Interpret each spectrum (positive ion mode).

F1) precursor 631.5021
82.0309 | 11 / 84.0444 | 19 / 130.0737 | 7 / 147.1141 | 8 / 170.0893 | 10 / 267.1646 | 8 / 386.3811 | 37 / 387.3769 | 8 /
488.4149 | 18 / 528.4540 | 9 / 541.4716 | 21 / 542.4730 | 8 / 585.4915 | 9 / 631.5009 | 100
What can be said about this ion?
Formula: undetermined. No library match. tR 5.7 min.

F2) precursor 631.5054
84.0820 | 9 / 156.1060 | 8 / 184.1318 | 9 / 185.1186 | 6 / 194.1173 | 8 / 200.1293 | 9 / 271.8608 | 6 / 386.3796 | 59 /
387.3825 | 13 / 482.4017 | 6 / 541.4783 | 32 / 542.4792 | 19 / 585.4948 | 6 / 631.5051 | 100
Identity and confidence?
Formula: undetermined. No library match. tR 6.5 min.

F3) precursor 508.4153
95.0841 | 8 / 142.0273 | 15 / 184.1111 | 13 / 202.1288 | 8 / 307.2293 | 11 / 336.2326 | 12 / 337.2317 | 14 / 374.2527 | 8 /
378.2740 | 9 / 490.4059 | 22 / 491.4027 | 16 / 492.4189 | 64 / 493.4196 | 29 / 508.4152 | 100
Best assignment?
Precursor loses H2O to 490.4059. Formula: undetermined. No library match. tR 6.5 min.

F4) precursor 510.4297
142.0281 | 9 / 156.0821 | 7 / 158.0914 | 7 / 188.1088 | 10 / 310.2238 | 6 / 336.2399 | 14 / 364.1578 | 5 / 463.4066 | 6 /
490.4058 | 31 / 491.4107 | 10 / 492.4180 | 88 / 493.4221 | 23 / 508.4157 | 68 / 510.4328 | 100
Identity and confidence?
Precursor loses H2O to 492.4180. Candidate ion formulas, none certain: C34H56NO2+, score 0.95. If right, neutral C34H55NO2, [M+H]+. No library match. tR 6.6 min.

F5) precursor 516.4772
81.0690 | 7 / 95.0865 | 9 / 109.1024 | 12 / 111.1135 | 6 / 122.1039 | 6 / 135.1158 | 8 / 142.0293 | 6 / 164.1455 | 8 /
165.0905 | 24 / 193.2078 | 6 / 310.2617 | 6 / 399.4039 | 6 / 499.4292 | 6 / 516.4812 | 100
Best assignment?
Formula: undetermined. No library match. tR 6.7 min.

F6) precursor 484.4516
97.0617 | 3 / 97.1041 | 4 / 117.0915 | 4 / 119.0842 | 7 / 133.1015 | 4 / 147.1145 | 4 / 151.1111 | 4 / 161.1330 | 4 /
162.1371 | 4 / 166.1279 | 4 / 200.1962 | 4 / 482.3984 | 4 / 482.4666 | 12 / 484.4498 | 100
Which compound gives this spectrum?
Formula: undetermined. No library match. tR 7.2 min.

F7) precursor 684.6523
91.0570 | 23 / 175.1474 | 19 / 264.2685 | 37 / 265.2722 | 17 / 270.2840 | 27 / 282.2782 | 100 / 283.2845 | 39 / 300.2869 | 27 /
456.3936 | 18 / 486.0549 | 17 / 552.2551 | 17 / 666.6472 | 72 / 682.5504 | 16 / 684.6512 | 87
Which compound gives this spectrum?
Probably Cer 42:0;O4, C42H85NO5, as [M+H]+. tR 7.3 min.

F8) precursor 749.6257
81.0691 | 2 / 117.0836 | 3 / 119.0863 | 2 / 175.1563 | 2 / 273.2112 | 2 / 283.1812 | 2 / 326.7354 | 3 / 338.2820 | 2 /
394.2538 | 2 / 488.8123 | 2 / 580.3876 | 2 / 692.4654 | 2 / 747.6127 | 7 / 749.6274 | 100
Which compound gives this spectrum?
Formula: undetermined. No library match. tR 7.6 min.

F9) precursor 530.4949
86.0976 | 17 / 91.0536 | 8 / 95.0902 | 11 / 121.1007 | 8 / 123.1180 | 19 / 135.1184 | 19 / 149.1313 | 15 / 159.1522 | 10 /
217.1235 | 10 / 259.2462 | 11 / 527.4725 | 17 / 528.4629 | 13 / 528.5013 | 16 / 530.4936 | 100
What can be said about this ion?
Formula: undetermined. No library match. tR 7.8 min.

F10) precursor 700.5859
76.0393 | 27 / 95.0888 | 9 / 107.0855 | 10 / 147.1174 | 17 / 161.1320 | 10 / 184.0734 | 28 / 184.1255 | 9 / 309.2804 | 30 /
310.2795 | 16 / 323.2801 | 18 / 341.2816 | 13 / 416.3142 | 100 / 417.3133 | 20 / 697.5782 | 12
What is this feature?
Ion formula probably C44H78NO5+. tR 8.1 min.
Peaks: 416.3142 = C26H42NO3+; 341.2816 = C24H37O+; 309.2804 = C20H37O2+; 184.0734 = C9H12O4+•; 161.1320 = C12H17+; 147.1174 = C11H15+; 107.0855 = C8H11+; 76.0393 = C2H6NO2+
Possible structures for C44H77NO5 [M+H]+ (probability): CCCCCCCCCCCCCCCCCC(=O)OC1CCC2(C)C(CCC3C2CCC2(C)C(C(C)CCC(=O)NCC(=O)O)CCC32)C1 38%; something else 62%

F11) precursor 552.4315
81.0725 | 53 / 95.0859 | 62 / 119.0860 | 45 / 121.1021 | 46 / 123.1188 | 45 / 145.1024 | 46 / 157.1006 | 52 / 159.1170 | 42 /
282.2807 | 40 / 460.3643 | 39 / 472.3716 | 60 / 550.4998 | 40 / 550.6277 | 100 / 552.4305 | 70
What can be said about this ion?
Formula: undetermined. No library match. tR 8.4 min.

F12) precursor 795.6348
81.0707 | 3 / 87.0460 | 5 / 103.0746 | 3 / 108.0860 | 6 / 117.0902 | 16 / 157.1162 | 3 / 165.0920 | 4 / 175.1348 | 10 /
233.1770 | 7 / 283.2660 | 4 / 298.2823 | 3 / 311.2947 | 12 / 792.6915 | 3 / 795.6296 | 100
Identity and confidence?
Formula: undetermined. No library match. tR 8.5 min.

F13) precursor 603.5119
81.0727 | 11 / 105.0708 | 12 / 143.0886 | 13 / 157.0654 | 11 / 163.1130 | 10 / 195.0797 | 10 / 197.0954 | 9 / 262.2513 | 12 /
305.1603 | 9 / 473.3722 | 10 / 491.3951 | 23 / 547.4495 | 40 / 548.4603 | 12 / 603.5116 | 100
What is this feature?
Precursor loses C4H8 to 547.4495. Formula: undetermined. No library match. tR 8.8 min.

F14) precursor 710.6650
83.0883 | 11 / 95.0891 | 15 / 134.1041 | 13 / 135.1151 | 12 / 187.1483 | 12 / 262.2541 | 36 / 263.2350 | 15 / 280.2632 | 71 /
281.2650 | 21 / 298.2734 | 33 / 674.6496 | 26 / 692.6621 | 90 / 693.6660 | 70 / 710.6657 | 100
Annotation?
Ion formula probably C44H88NO5+. tR 8.8 min.

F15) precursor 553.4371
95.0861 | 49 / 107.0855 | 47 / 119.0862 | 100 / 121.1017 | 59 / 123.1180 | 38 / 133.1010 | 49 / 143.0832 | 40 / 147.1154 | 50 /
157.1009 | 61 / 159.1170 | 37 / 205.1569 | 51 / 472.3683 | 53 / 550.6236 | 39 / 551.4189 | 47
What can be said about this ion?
Formula: undetermined. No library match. tR 8.9 min.

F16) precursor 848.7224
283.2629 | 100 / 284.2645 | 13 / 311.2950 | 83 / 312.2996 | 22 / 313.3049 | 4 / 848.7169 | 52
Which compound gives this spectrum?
[M+NH4]+ of C48H94O10; a weak lead is CCCCCCCCCCCCCCCCCC(=O)OCCOCCOCCOCCOCCOCCOCCOC(=O)CCCCCCCCCCCCCCC or something close to it. tR 9.2 min.
Peaks: 848.7169 = C48H98NO10+ precursor; 311.2950 = C20H39O2+; 283.2629 = C18H35O2+
Possible structures for C48H94O10 [M+NH4]+ (probability): CCCCCCCCCCCCCCCCCC(=O)OCCOCCOCCOCCOCCOCCOCCOC(=O)CCCCCCCCCCCCCCC 43%; something else 57%

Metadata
Acquired on: maXis
Sample: run type: blank; method: RP C18 LC-MS/MS positive, maXis qTOF
Project: AMG 500 antibiotics 09222016
